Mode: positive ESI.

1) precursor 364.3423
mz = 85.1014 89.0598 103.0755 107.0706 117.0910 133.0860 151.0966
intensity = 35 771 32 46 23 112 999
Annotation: [M+NH4]+ of C20H42O4; a weak lead is 2-[2-(2-tetradecoxyethoxy)ethoxy]ethanol, CCCCCCCCCCCCCCOCCOCCOCCO or something close to it. Class: Organooxygen compounds. Observed at 11.4 min.
Fragment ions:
- m/z 151.0966 C6H15O4+
- m/z 107.0706 C4H11O3+
Ranked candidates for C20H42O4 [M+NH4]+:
- 2-[2-(2-tetradecoxyethoxy)ethoxy]ethanol, CCCCCCCCCCCCCCOCCOCCOCCO: 0.60
- not listed: 0.40

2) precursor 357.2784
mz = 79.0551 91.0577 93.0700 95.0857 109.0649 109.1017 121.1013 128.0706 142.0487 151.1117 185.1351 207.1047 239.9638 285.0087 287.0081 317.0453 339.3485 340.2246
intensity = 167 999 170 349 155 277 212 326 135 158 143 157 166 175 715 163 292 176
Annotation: Ion formula C24H37O2+; adduct and structure open. A better scan would help confirm this. Observed at 11.2 min.

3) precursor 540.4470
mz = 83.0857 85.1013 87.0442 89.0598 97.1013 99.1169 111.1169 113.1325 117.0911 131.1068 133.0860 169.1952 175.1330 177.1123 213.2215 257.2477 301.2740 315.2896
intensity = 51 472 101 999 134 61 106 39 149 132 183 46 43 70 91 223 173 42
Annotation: [M+NH4]+ of C28H58O8; a weak lead is CCCCCCCCCCCCCCOCCOCCOCCOCCOCCOCCOCCO or something close to it. Class: Organooxygen compounds. Observed at 11.3 min.
Fragment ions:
- m/z 257.2477 C16H33O2+
- m/z 213.2215 C14H29O+
- m/z 175.1330 C9H19O3+
- m/z 169.1952 C12H25+
- m/z 131.1068 C7H15O2+
- m/z 117.0911 C6H13O2+
- m/z 111.1169 C8H15+
- m/z 99.1169 C7H15+
- m/z 97.1013 C7H13+
- m/z 87.0442 C4H7O2+
- m/z 85.1013 C6H13+
- m/z 83.0857 C6H11+
Ranked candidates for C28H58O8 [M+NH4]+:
- CCCCCCCCCCCCCCOCCOCCOCCOCCOCCOCCOCCO: 0.16
- CCCCCCCCCCCCOCC(C)OCC(C)OCCOCCOCCOCCOCCO: 0.06
- not listed: 0.78

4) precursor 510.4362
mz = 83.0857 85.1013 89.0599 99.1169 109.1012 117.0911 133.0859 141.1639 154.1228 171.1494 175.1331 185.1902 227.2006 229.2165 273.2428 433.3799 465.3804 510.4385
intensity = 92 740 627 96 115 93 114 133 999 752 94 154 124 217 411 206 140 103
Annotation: Ion formula C27H60NO7+; adduct and structure open. Class: Organooxygen compounds. A better scan would help confirm this. Observed at 11.0 min.
Fragment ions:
- m/z 510.4385 C27H60NO7+ (precursor)
- m/z 273.2428 C16H33O3+
- m/z 229.2165 C14H29O2+
- m/z 227.2006 C14H27O2+
- m/z 185.1902 C12H25O+
- m/z 175.1331 C9H19O3+
- m/z 154.1228 C9H16NO+
- m/z 141.1639 C10H21+
- m/z 117.0911 C6H13O2+
- m/z 109.1012 C8H13+
- m/z 99.1169 C7H15+
- m/z 85.1013 C6H13+
- m/z 83.0857 C6H11+

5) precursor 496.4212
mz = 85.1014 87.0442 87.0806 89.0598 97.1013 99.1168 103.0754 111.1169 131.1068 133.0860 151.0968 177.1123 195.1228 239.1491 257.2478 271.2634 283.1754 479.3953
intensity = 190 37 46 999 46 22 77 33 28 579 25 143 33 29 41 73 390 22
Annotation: C26H58NO7+; most likely C26H54O7 as [M+NH4]+. No structure assigned. Observed at 11.3 min.
Fragment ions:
- m/z 283.1754 C12H27O7+
- m/z 271.2634 C17H35O2+
- m/z 257.2478 C16H33O2+
- m/z 103.0754 C5H11O2+
- m/z 97.1013 C7H13+
- m/z 87.0806 C5H11O+
- m/z 85.1014 C6H13+
Ranked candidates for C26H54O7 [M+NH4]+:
- 3,6,9,12,15,18-Hexaoxadotriacontan-1-ol, CCCCCCCCCCCCCCOCCOCCOCCOCCOCCOCCO: 0.30
- CCCCCCCCCCCCC(C)OCCOCCOCCOCCOCCOCCO (in silico): 0.07
- not listed: 0.63

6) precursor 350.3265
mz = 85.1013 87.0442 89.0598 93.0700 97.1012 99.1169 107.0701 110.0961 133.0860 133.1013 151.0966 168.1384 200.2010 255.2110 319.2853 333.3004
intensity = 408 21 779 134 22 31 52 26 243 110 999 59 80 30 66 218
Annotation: [M+NH4]+ of C19H40O4; a weak lead is 2-[2-(2-tridecoxyethoxy)ethoxy]ethanol, CCCCCCCCCCCCCOCCOCCOCCO or something close to it. Class: Organooxygen compounds. Observed at 11.0 min.
Fragment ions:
- m/z 333.3004 C19H41O4+
- m/z 319.2853 C18H39O4+
- m/z 168.1384 C10H18NO+
- m/z 151.0966 C6H15O4+
- m/z 133.1013 C10H13+
- m/z 107.0701 C4H11O3+
- m/z 93.0700 C7H9+
- m/z 85.1013 C6H13+
Ranked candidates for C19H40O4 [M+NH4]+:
- 2-[2-(2-tridecoxyethoxy)ethoxy]ethanol, CCCCCCCCCCCCCOCCOCCOCCO: 0.55
- not listed: 0.45

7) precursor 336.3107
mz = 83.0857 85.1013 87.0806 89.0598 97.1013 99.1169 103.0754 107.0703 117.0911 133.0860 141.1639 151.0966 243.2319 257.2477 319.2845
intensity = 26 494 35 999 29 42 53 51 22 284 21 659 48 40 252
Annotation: Likely Triethylene Glycol Monododecyl Ether, CCCCCCCCCCCCOCCOCCOCCO or a close isomer (C18H38O4, [M+NH4]+). Class: Organooxygen compounds. Observed at 11.0 min.
Fragment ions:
- m/z 319.2845 C18H39O4+
- m/z 257.2477 C16H33O2+
- m/z 243.2319 C15H31O2+
- m/z 151.0966 C6H15O4+
- m/z 107.0703 C4H11O3+
- m/z 103.0754 C5H11O2+
- m/z 99.1169 C7H15+
- m/z 85.1013 C6H13+
Ranked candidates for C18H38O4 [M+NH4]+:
- Triethylene Glycol Monododecyl Ether, CCCCCCCCCCCCOCCOCCOCCO: 0.72
- 2-[2-[2-(10-methylundecoxy)ethoxy]ethoxy]ethanol, CC(C)CCCCCCCCCOCCOCCOCCO: 0.06
- 2-[2-[2-(3-methylundecoxy)ethoxy]ethoxy]ethanol, CCCCCCCCC(C)CCOCCOCCOCCO: 0.05
- 2-[2-[2-(9-methylundecoxy)ethoxy]ethoxy]ethanol, CCC(C)CCCCCCCCOCCOCCOCCO: 0.04
- 2-[2-[2-(5-methylundecoxy)ethoxy]ethoxy]ethanol, CCCCCCC(C)CCCCOCCOCCOCCO: 0.03
- not listed: 0.10

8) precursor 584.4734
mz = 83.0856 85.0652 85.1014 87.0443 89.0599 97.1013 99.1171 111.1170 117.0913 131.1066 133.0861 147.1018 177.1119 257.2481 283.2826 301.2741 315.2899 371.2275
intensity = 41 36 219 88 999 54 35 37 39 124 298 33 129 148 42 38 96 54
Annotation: [M+NH4]+ of C30H62O9; a weak lead is CCCCCCCCOCCOCCOCCOCCOCCOCCOCCOCCOCCCCCC or something close to it. Class: Organooxygen compounds. Observed at 11.3 min.
Fragment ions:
- m/z 371.2275 C16H35O9+
- m/z 315.2899 C19H39O3+
- m/z 257.2481 C16H33O2+
- m/z 177.1119 C8H17O4+
- m/z 133.0861 C6H13O3+
- m/z 131.1066 C7H15O2+
- m/z 97.1013 C7H13+
- m/z 89.0599 C4H9O2+
- m/z 87.0443 C4H7O2+
- m/z 85.1014 C6H13+
- m/z 83.0856 C6H11+

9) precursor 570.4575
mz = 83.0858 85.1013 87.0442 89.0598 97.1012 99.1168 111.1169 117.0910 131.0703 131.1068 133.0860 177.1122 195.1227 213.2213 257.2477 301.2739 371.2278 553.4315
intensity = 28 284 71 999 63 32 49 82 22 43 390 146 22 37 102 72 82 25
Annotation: C29H64NO9+; most likely C29H60O9 as [M+NH4]+. No structure assigned. Class: Organooxygen compounds. Observed at 11.1 min.
Fragment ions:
- m/z 371.2278 C16H35O9+
- m/z 301.2739 C18H37O3+
- m/z 257.2477 C16H33O2+
- m/z 177.1122 C8H17O4+
- m/z 133.0860 C6H13O3+
- m/z 131.1068 C7H15O2+
- m/z 117.0910 C6H13O2+
- m/z 111.1169 C8H15+
- m/z 97.1012 C7H13+
- m/z 89.0598 C4H9O2+
- m/z 87.0442 C4H7O2+
- m/z 85.1013 C6H13+
Ranked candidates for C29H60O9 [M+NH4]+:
- CCCCCCCCCCCCCOCCOCCOCCOCCOCCOCCOCCOCCO: 0.24
- CCCCCCCCCCCCOCCOCCOCCOCCOCCOCCOCCOCCOC: 0.04
- CC(C)CCCCCCCCCCOCCOCCOCCOCCOCCOCCOCCOCCO: 0.03
- not listed: 0.69

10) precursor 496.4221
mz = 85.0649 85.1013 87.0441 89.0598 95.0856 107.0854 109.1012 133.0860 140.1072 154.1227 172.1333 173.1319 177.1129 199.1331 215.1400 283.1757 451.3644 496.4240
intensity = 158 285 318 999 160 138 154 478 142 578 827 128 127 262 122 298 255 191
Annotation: Ion formula C26H58NO7+; adduct and structure open. Class: Organooxygen compounds. A better scan would help confirm this. Observed at 11.0 min.
Fragment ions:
- m/z 496.4240 C26H58NO7+ (precursor)
- m/z 451.3644 C24H51O7+
- m/z 283.1757 C12H27O7+
- m/z 199.1331 C11H19O3+
- m/z 173.1319 C13H17+
- m/z 172.1333 C9H18NO2+
- m/z 154.1227 C9H16NO+
- m/z 109.1012 C8H13+
- m/z 107.0854 C8H11+
- m/z 95.0856 C7H11+
- m/z 87.0441 C4H7O2+
- m/z 85.1013 C6H13+
- m/z 85.0649 C5H9O+

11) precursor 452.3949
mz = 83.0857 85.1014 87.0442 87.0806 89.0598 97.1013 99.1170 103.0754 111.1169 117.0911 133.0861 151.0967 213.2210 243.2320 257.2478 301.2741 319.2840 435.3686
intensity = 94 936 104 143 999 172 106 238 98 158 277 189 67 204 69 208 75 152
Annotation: [M+NH4]+ of C24H50O6; a weak lead is CCCCCCCCCCCCCCOCCOCCOCCOCCOCCO or something close to it. Class: Organooxygen compounds. Observed at 11.3 min.
Fragment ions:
- m/z 435.3686 C24H51O6+
- m/z 319.2840 C18H39O4+
- m/z 243.2320 C15H31O2+
- m/z 213.2210 C14H29O+
- m/z 151.0967 C6H15O4+
- m/z 117.0911 C6H13O2+
- m/z 111.1169 C8H15+
- m/z 103.0754 C5H11O2+
- m/z 99.1170 C7H15+
- m/z 97.1013 C7H13+
- m/z 87.0806 C5H11O+
- m/z 87.0442 C4H7O2+
- m/z 85.1014 C6H13+
- m/z 83.0857 C6H11+

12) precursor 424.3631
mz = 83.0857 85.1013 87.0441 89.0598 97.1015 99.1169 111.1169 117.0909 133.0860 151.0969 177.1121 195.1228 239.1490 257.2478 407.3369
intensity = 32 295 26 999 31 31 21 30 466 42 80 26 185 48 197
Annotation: Likely Laureth-5, CCCCCCCCCCCCOCCOCCOCCOCCOCCO or a close isomer (C22H46O6, [M+NH4]+). Class: Organooxygen compounds. Observed at 11.0 min.
Fragment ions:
- m/z 407.3369 C22H47O6+
- m/z 239.1490 C10H23O6+
- m/z 151.0969 C6H15O4+
- m/z 85.1013 C6H13+
Ranked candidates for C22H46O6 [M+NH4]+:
- Laureth-5, CCCCCCCCCCCCOCCOCCOCCOCCOCCO: 0.82
- not listed: 0.18

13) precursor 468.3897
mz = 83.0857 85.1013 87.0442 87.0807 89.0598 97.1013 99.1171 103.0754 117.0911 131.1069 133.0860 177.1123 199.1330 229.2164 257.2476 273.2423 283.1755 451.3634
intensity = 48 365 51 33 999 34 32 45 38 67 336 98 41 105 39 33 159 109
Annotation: C24H54NO7+; most likely C24H50O7 as [M+NH4]+. No structure assigned. Class: Organooxygen compounds. Observed at 11.0 min.
Fragment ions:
- m/z 451.3634 C24H51O7+
- m/z 283.1755 C12H27O7+
- m/z 229.2164 C14H29O2+
- m/z 199.1330 C11H19O3+
- m/z 131.1069 C7H15O2+
- m/z 103.0754 C5H11O2+
- m/z 87.0442 C4H7O2+
- m/z 85.1013 C6H13+
- m/z 83.0857 C6H11+
Ranked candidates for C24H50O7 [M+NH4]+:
- Hexaethylene glycol monododecyl ether, CCCCCCCCCCCCOCCOCCOCCOCCOCCOCCO: 0.38
- CCCCCCCCCCC(C)OCCOCCOCCOCCOCCOCCO (in silico): 0.05
- not listed: 0.57

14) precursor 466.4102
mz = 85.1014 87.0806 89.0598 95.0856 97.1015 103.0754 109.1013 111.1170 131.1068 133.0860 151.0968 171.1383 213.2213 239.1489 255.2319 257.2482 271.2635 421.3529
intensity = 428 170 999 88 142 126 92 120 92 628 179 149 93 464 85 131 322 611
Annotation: [M+NH4]+ of C25H52O6; a weak lead is CCCCCCCCCCCCCCCOCCOCCOCCOCCOCCO or something close to it. Class: Organooxygen compounds. Observed at 11.2 min.
Fragment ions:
- m/z 421.3529 C23H49O6+
- m/z 255.2319 C16H31O2+
- m/z 239.1489 C10H23O6+
- m/z 213.2213 C14H29O+
- m/z 171.1383 C10H19O2+
- m/z 151.0968 C6H15O4+
- m/z 131.1068 C7H15O2+
- m/z 111.1170 C8H15+
- m/z 109.1013 C8H13+
- m/z 103.0754 C5H11O2+
- m/z 97.1015 C7H13+
- m/z 95.0856 C7H11+
- m/z 87.0806 C5H11O+
- m/z 85.1014 C6H13+
Ranked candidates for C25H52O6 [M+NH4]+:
- CCCCCCCCCCCCCCCOCCOCCOCCOCCOCCO: 0.44
- not listed: 0.56

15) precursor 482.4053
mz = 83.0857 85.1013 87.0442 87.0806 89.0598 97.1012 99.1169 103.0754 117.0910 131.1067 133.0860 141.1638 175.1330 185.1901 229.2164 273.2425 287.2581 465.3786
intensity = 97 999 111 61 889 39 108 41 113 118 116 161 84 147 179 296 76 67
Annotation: [M+NH4]+ of C25H52O7; a weak lead is CCCCCCCCCCCCCOCCOCCOCCOCCOCCOCCO or something close to it. Class: Organooxygen compounds. Observed at 11.0 min.
Fragment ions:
- m/z 465.3786 C25H53O7+
- m/z 229.2164 C14H29O2+
- m/z 185.1901 C12H25O+
- m/z 175.1330 C9H19O3+
- m/z 141.1638 C10H21+
- m/z 131.1067 C7H15O2+
- m/z 117.0910 C6H13O2+
- m/z 103.0754 C5H11O2+
- m/z 99.1169 C7H15+
- m/z 87.0806 C5H11O+
- m/z 87.0442 C4H7O2+
- m/z 85.1013 C6H13+
- m/z 83.0857 C6H11+

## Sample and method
Source given for the study: environmental samples
MS platform: Q Exactive
Study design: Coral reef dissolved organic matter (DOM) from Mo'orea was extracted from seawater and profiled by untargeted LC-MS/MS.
Setting: coral reef, Mo'orea
Method: Q Exactive LC-MS/MS, PPL extract
Material: seawater DOM (PPL extract)
Title: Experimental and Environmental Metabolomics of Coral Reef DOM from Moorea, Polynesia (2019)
